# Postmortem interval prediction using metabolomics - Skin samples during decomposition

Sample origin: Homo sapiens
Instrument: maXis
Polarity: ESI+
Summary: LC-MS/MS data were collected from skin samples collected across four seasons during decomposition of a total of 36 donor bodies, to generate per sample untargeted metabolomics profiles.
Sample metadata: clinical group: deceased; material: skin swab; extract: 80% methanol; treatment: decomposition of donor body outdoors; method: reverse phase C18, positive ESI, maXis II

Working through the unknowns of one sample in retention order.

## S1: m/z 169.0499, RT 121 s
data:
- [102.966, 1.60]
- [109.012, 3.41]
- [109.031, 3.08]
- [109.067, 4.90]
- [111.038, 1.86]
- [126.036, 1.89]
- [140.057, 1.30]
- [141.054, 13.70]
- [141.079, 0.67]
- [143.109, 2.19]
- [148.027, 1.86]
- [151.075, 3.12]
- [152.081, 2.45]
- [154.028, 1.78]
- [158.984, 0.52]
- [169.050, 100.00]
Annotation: Ion C8H9O4+, likely [M+H]+ of C8H8O4; structure open.

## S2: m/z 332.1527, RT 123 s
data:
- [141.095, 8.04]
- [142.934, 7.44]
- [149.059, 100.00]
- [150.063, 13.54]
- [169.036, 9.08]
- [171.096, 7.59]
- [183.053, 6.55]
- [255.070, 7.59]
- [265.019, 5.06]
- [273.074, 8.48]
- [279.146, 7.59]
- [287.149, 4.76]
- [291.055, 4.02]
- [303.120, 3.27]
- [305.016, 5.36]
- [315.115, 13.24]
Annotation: Ion C18H22NO5+, likely [M+NH4]+ of C18H18O5; structure open.
Candidates for C18H18O5 [M+NH4]+, with the chance of each: 0.38 Diethylene glycol dibenzoate, O=C(OCCOCCOC(=O)c1ccccc1)c1ccccc1; 0.62 other
Peak formulas, by exact mass: 149.059 C9H9O2+ loss of C9H13NO3; 273.074 C15H13O5+ loss of C3H9N

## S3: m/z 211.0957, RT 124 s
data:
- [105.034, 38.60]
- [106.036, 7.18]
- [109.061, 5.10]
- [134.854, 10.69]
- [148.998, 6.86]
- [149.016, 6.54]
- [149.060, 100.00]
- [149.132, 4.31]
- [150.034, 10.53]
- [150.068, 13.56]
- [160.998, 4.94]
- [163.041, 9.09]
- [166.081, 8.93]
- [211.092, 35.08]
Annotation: Likely 2-(2-Hydroxyethoxy)ethyl benzoate, O=C(OCCOCCO)c1ccccc1 (C11H14O4, [M+H]+). A better scan would help confirm this.
Candidates for C11H14O4 [M+H]+, with the chance of each: 0.77 2-(2-Hydroxyethoxy)ethyl benzoate, O=C(OCCOCCO)c1ccccc1; 0.23 other
Peak formulas, by exact mass: 105.034 C7H5O+ benzoyl; 149.060 C9H9O2+ loss of C2H6O2; 163.041 C9H7O3+ loss of C2H8O

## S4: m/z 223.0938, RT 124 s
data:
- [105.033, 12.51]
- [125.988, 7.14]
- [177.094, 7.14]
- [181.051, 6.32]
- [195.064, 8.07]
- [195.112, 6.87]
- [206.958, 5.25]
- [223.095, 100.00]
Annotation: [M+Na]+ of C10H16O4; best candidate, uncertain: diethyl cyclobutane-1,1-dicarboxylate, CCOC(=O)C1(C(=O)OCC)CCC1.

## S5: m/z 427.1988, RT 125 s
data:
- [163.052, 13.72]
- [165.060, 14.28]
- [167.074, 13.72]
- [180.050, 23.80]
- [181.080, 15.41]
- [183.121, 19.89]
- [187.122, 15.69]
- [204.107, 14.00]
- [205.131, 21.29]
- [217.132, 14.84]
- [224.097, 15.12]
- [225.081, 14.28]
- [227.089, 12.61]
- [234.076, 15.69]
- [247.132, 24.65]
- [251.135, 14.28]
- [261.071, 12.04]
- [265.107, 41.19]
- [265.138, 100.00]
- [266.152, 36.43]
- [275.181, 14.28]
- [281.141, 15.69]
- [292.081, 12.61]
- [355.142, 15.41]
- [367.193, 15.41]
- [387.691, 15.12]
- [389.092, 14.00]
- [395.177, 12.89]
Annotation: Neutral losses: CH4O to 395.177, C6H10O4 to 281.141. No confident formula. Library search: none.

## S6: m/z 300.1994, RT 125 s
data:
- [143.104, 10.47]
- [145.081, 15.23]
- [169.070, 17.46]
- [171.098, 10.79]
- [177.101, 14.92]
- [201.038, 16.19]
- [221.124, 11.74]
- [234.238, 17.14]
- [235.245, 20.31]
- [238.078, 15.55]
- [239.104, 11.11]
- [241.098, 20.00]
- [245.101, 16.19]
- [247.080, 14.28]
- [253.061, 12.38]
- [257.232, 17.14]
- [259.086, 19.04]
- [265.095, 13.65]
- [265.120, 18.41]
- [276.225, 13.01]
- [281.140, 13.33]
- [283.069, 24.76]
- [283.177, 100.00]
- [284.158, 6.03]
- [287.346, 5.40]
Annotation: Ion formula probably C12H30NO7+. A better scan would help confirm this. Some main peaks are unassigned, so the spectrum may be mixed.

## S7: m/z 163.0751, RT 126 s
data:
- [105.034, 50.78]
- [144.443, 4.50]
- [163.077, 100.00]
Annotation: Ion formula C10H11O2+; adduct and structure open. A better scan would help confirm this.
Candidates, with the chance of each: 0.26 Benzoylacetone, CC(=O)CC(=O)c1ccccc1 as [M+H]+; 0.22 Allyl benzoate, C=CCOC(=O)c1ccccc1 as [M+H]+; 0.04 3-hydroxypropyl benzoate, O=C(OCCCO)c1ccccc1 as [M+H-H2O]+; 0.04 cyclopropyl benzoate, O=C(OC1CC1)c1ccccc1 as [M+H]+; 0.44 other
Peak formulas, by exact mass: 105.034 C7H5O+ loss of C3H6O; 163.077 C10H11O2+ (precursor)

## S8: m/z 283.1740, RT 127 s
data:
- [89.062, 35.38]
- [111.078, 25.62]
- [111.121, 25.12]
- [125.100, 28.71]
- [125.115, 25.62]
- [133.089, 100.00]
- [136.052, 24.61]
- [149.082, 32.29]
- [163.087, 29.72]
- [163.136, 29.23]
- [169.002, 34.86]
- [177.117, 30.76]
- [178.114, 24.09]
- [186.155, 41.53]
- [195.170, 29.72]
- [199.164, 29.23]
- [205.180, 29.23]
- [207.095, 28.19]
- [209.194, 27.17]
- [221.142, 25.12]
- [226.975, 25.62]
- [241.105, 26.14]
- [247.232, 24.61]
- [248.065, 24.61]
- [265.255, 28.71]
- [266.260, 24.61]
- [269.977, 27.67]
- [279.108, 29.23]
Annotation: Ion formula C12H27O7+; adduct and structure open. A better scan would help confirm this. Some main peaks are unassigned, so the spectrum may be mixed.

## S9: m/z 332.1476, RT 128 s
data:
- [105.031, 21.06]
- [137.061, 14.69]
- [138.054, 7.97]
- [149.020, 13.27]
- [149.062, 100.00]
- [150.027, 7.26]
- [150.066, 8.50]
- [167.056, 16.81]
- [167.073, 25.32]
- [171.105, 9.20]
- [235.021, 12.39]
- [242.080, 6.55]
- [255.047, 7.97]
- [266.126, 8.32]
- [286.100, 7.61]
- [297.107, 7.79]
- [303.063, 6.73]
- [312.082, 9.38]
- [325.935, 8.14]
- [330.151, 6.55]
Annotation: Ion formula C18H22NO5+; adduct and structure open. A better scan would help confirm this. Some main peaks are unassigned, so the spectrum may be mixed.

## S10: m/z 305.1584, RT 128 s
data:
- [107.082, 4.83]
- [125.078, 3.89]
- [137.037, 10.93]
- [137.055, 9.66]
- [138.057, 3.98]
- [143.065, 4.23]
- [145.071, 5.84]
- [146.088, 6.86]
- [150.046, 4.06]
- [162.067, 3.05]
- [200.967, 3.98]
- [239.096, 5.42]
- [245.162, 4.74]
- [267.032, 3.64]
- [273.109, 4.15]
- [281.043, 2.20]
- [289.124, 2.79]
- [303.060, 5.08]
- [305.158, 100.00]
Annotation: Ion formula probably C12H26NaO7+. This ion alone may not settle the call.

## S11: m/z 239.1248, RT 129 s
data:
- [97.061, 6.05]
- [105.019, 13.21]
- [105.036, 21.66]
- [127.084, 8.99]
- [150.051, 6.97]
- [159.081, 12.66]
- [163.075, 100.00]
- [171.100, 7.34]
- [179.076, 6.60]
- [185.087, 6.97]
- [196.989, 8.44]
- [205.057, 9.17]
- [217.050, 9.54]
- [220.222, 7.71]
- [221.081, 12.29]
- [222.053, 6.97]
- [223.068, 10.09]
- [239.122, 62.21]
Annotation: Ranked ion formulas (unconfirmed): C13H19O4+ 0.08. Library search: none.

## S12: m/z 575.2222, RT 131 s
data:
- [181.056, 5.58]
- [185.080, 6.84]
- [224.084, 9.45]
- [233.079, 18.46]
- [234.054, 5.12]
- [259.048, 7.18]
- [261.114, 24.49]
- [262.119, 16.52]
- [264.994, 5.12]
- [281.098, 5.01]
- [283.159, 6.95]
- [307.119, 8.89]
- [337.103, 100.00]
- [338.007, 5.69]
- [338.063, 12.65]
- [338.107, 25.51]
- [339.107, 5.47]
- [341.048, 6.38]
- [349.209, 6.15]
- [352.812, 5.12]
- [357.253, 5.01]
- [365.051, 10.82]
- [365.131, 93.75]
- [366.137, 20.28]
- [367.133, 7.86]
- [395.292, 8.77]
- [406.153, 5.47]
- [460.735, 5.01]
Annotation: Ion C31H36NaO9+, likely [M+Na]+ of C31H36O9; structure open. A better scan would help confirm this.
Peak formulas, by exact mass: 261.114 C15H17O4+; 264.994 C9H6NaO8+; 307.119 C16H19O6+; 337.103 C18H18NaO5+

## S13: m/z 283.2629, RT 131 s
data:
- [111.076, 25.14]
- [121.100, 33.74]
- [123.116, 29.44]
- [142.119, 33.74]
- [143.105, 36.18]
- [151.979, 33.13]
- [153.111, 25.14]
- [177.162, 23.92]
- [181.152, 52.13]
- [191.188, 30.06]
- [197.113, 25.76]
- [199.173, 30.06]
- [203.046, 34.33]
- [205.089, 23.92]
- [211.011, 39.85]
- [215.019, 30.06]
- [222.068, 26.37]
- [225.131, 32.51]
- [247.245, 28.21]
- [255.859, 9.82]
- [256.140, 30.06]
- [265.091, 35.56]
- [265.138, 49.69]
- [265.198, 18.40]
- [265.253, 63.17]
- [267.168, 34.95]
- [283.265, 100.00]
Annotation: Ion formula probably C18H35O2+.

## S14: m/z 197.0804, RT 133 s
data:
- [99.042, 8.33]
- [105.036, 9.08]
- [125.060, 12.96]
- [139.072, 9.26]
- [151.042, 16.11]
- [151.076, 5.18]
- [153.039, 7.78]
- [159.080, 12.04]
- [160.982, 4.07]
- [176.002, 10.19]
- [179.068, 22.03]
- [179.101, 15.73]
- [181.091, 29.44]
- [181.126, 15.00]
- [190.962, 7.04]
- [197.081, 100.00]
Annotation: Ion formula probably C10H13O4+.

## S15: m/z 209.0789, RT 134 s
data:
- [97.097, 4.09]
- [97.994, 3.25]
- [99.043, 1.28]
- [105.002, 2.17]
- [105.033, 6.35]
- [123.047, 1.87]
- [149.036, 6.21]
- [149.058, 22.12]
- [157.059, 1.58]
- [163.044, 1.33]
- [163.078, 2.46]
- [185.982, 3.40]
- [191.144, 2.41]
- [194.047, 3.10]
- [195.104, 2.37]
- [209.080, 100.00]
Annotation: Ion formula C11H13O4+; adduct and structure open. A better scan would help confirm this.
Peak formulas, by exact mass: 99.043 C5H7O2+ loss of C6H6O2; 105.033 C7H5O+ loss of C4H8O3; 149.058 C9H9O2+ loss of C2H4O2; 209.080 C11H13O4+ (precursor)

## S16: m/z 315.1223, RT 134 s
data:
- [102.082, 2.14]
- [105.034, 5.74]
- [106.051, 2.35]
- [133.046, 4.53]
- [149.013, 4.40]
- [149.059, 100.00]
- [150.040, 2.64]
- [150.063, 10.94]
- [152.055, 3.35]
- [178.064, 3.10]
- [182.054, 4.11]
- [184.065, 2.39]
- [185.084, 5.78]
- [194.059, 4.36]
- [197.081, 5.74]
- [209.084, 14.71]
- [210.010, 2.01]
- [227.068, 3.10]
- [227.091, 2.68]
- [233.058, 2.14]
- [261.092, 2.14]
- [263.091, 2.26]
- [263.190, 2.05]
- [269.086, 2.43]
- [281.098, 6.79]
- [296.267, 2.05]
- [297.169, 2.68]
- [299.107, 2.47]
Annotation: Tentatively Diethylene glycol dibenzoate, O=C(OCCOCCOC(=O)c1ccccc1)c1ccccc1 or a related isomer (C18H18O5, [M+H]+).
Candidates for C18H18O5 [M+H]+, with the chance of each: 0.43 Diethylene glycol dibenzoate, O=C(OCCOCCOC(=O)c1ccccc1)c1ccccc1; 0.57 other
Peak formulas, by exact mass: 105.034 C7H5O+; 149.059 C9H9O2+ loss of C9H10O3; 197.081 C10H13O4+ loss of C8H6O

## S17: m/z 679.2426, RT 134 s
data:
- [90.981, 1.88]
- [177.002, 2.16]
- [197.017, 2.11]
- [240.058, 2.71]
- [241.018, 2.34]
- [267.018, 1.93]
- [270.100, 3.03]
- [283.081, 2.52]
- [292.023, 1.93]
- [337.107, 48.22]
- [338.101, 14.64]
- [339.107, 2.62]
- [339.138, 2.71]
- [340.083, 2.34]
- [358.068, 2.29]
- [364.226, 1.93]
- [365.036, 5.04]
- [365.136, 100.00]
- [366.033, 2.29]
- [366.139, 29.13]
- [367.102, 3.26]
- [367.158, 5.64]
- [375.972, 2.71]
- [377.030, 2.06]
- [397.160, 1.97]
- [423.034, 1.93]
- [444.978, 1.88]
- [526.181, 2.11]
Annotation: Ion formula probably C35H35N8O5S+. A better scan would help confirm this.
Candidates for C35H34N8O5S [M+H]+, with the chance of each: 0.24 [C-]#[N+]C(=Cc1cc2c(s1)-c1ccc(N(C)CCOC(=O)NCc3ccc(COc4nc(N)nc5nc[nH]c45)cc3)cc1C2(C)C)C(=O)OC; 0.07 COC(=O)C(C#N)=Cc1cc2c(s1)-c1ccc(N(C)CCOC(=O)NCc3ccc(COc4nc(N)nc5nc[nH]c45)cc3)cc1C2(C)C; 0.69 other

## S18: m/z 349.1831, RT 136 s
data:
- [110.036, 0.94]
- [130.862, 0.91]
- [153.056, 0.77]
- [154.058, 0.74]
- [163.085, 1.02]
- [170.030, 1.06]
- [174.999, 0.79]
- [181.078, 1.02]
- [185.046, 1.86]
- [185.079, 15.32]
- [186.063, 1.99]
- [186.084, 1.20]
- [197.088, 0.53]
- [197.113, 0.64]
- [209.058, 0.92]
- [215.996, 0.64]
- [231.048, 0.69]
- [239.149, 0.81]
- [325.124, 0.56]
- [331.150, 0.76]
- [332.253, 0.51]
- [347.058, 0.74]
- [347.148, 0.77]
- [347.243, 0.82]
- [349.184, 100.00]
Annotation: [M+Na]+ of C14H30O8; best candidate, uncertain: heptaethylene glycol, OCCOCCOCCOCCOCCOCCOCCO. This ion alone may not settle the call.
Peak formulas, by exact mass: 153.056 C8H9O3+ loss of C6H21NaO5; 197.113 C9H18NaO3+ loss of C5H12O5; 239.149 C10H23O6+ loss of C4H7NaO2; 349.184 C14H30NaO8+ (precursor)

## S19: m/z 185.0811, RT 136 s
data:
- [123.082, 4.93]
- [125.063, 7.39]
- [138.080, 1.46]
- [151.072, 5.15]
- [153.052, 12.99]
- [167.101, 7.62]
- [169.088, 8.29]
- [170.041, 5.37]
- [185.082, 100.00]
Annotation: Ion formula C9H13O4+; adduct and structure open. A better scan would help confirm this.
